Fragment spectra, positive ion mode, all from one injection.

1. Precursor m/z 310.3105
{"mzs": [52.931,57.070,58.001,61.980,63.900,67.957,69.070,71.086,73.029,81.070,83.086,89.965,90.977,96.922,97.101,99.044,99.102,106.951,107.967,109.101,112.127,141.109,158.965,228.232,229.236,259.254,262.970,268.300,310.311], "intensities": [5,10,6,6,5,6,11,6,7,6,10,6,32,8,9,8,7,11,15,7,6,6,9,92,13,7,7,8,100], "ion": ["","C4H9+","","","","","C5H9+","C5H11+","","C6H9+","C6H11+","","","","C7H13+","","","","","C8H13+","","","","C14H30NO+","","","","C18H38N+","C20H40NO+ precursor"]}
-> Tentatively N-cyclohexyltetradecanamide, CCCCCCCCCCCCCC(=O)NC1CCCCC1 or a related isomer (C20H39NO, [M+H]+). It comes off at 7.0 min.
Candidates for C20H39NO [M+H]+, with the chance of each: N-cyclohexyltetradecanamide, CCCCCCCCCCCCCC(=O)NC1CCCCC1, p=0.55 | not listed, p=0.45

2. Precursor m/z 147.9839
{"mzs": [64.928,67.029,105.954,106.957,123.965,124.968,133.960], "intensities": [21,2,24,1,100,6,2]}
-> Likely inorganic or metal-containing ion. It comes off at 6.9 min.

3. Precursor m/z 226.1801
{"mzs": [55.055,67.055,69.070,81.070,83.086,90.977,91.890,91.980,92.981,93.070,95.086,97.102,105.070,107.086,109.065,109.101,111.081,116.952,117.960,119.086,119.975,121.102,123.117,133.102,137.096,145.955,147.118,151.149,163.965,169.086,175.148,176.152,184.100,193.160,195.138,210.186], "intensities": [18,32,27,47,35,82,15,30,11,13,100,29,13,15,15,80,15,15,12,20,17,18,17,25,11,10,19,20,22,10,73,10,35,20,14,12], "ion": ["C4H7+","C5H7+","C5H9+","C6H9+","C6H11+","","","","","C7H9+","C7H11+","C7H13+","C8H9+","C8H11+","C7H9O+","C8H13+","C7H11O+","","","C9H11+","","C9H13+","C9H15+","C10H13+","C9H13O+","","C11H15+","C11H19+","","","","","","","C12H19O2+",""]}
-> Best ion formula, uncertain: C13H24NO2+. It comes off at 6.9 min.

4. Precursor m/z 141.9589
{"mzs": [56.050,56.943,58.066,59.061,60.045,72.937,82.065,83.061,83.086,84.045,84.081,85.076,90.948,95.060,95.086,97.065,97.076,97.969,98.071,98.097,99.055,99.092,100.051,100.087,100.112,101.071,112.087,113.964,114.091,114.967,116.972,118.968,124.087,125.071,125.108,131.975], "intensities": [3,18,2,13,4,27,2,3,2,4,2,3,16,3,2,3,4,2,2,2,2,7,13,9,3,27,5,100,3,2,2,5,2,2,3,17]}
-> Probably not a sample metabolite as such: iron adduct ion, FeC3H4NO2+. It comes off at 6.9 min.

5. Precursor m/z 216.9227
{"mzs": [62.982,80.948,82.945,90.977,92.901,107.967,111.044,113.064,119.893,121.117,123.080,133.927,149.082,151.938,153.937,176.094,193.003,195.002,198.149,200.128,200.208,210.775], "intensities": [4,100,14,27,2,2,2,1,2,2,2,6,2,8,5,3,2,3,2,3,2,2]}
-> Probably not a sample metabolite as such: salt cluster ion, C2O2ClF3Na3+. It comes off at 7.0 min.

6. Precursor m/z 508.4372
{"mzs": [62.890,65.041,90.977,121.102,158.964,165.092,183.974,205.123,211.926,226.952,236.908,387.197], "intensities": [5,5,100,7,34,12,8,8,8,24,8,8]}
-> The ion is C31H58NO4+. This scan alone may not settle the call. Some main peaks are unassigned, so the spectrum may be mixed. It comes off at 6.9 min.

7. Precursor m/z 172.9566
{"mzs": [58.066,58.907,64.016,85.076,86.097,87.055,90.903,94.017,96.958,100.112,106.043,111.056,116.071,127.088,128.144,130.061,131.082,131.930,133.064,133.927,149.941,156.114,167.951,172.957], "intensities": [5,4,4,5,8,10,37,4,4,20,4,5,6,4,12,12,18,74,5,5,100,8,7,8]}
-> Likely inorganic or metal-containing ion. It comes off at 7.0 min.

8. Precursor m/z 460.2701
{"mzs": [69.034,80.034,90.977,98.958,119.086,120.089,135.081,177.127,193.886], "intensities": [7,5,6,5,100,10,29,6,6], "ion": ["C4H5O+","CH6NO3+","","","C9H11+","","C9H11O+","C12H17O+",""]}
-> Best ion formula, uncertain: C26H38NO6+. This scan alone may not settle the call. It comes off at 6.9 min.

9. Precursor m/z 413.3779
{"mzs": [64.970,64.978,80.948,81.070,82.945,83.086,84.939,87.894,90.977,92.998,95.086,107.085,109.101,119.086,123.117,135.081,149.096,149.121,150.100,158.964,166.039,184.125,243.031], "intensities": [4,4,5,3,3,5,4,4,23,3,7,4,6,100,4,8,26,4,4,9,5,4,4], "ion": ["","","","","","C6H11+","","","","","C7H11+","","C8H13+","C9H11+","","C9H11O+","C10H13O+","","","","","",""]}
-> Best ion formula, uncertain: C29H49O+. It comes off at 7.0 min.
Candidates for C29H48O [M+H]+, with the chance of each: CC(C)=CCCC(C)CCCC(C)CCCC1(C)CCc2c(C)cc(C)c(C)c2O1 (in silico), p=0.12 | not listed, p=0.88

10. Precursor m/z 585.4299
{"mzs": [55.055,67.055,71.901,81.070,83.078,89.060,91.004,91.892,93.070,95.086,105.070,107.086,109.101,110.105,111.061,119.086,121.102,123.117,133.101,135.117,145.101,145.134,157.101,159.117,185.133,197.133,221.154,265.203,289.175,483.940,566.427], "intensities": [4,10,4,14,4,5,4,8,7,8,7,12,100,10,4,12,8,6,9,8,14,5,7,6,5,4,10,4,5,5,6], "ion": ["C4H7+","C5H7+","","C6H9+","","","","","C7H9+","C7H11+","C8H9+","C8H11+","C8H13+","","","C9H11+","C9H13+","C9H15+","C10H13+","C10H15+","C11H13+","","C12H13+","C12H15+","C14H17+","C15H17+","C14H21O2+","","","",""]}
-> Tentatively Antheraxanthin, CC(C=CC=C(C)C=CC1=C(C)CC(O)CC1(C)C)=CC=CC=C(C)C=CC=C(C)C=CC12OC1(C)CC(O)CC2(C)C or a related isomer (C40H56O3, [M+H]+). Class: Prenol lipids. It comes off at 7.0 min.
Candidates for C40H56O3 [M+H]+, with the chance of each: capsanthin, CC(C=CC=C(C)C=CC(=O)C1(C)CC(O)CC1(C)C)=CC=CC=C(C)C=CC=C(C)C=CC1=C(C)CC(O)CC1(C)C, p=0.30 | Antheraxanthin, CC(C=CC=C(C)C=CC1=C(C)CC(O)CC1(C)C)=CC=CC=C(C)C=CC=C(C)C=CC12OC1(C)CC(O)CC2(C)C, p=0.26 | CC(=O)CCCC(C)(C)C(=O)C=CC(C)=CC=CC(C)=CC=CC=C(C)C=CC=C(C)C=CC12OC1(C)CCCC2(C)C, p=0.06 | not listed, p=0.38

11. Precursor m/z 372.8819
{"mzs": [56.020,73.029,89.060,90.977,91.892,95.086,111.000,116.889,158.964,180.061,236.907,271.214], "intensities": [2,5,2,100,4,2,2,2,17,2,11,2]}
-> Likely inorganic or metal-containing ion. It comes off at 7.0 min.

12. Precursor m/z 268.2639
{"mzs": [55.055,57.070,60.045,69.070,71.086,80.948,81.070,83.086,90.977,95.086,97.098,97.101,101.010,109.102,111.117,122.161,123.081,132.988,133.983,149.132,158.964,183.092,184.100,211.226,223.758,226.253,260.008,268.264], "intensities": [10,12,12,39,14,16,6,30,100,8,6,26,5,6,16,6,6,20,6,6,19,6,20,6,7,21,6,59], "ion": ["C4H7+","C4H9+","C2H6NO+","C5H9+","C5H11+","","C6H9+","C6H11+","","C7H11+","","C7H13+","","C8H13+","C8H15+","","C8H11O+","","","","","","","","","C15H32N+","","C17H34NO+ precursor"]}
-> Best ion formula, uncertain: C17H34NO+. It comes off at 6.9 min.
Candidates for C17H33NO [M+H]+, with the chance of each: N-[(E)-pentadec-2-enyl]acetamide, CCCCCCCCCCCCC=CCNC(C)=O, p=0.37 | not listed, p=0.63

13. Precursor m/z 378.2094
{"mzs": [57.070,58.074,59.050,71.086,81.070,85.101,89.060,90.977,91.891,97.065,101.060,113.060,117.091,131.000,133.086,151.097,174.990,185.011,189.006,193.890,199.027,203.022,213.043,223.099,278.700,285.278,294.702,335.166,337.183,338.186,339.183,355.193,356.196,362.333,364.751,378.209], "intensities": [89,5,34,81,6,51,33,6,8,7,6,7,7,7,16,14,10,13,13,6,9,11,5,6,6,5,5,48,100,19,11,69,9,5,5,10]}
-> Fragments with one fitting formula: 133.086 C6H13O3+, 101.060 C5H9O2+, 89.060 C4H9O2+, 85.101 C6H13+, 81.070 C6H9+, 71.086 C5H11+, 59.050 C3H7O+, 57.070 C4H9+. Possible markers: 133.086 (polyethylene glycol unit), 89.060 (polyethylene glycol unit). Formula: undetermined. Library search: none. It comes off at 7.0 min.

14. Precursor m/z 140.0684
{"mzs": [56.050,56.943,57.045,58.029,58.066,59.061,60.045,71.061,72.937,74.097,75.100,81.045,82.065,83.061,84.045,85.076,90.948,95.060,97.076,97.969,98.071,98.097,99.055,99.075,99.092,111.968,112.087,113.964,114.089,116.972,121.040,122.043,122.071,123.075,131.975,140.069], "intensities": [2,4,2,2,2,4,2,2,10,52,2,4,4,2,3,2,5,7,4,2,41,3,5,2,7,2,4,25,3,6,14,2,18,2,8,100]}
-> Fragments with one fitting formula: 99.055 C4H7N2O+, 95.060 C5H7N2+, 84.045 C4H6NO+, 81.045 C4H5N2+, 59.061 C2H7N2+. Formula: undetermined. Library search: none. It comes off at 7.0 min.

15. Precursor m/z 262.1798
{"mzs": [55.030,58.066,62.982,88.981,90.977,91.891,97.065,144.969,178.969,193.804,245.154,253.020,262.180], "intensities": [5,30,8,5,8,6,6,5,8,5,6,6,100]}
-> Best ion formula, uncertain: C16H24NO2+. It comes off at 7.0 min.

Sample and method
Species: Homo sapiens
Instrument: Q Exactive
Study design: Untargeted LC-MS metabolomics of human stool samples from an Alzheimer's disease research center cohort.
Run details: material: stool
Project: U19 Stanford ADRC Samples
Repository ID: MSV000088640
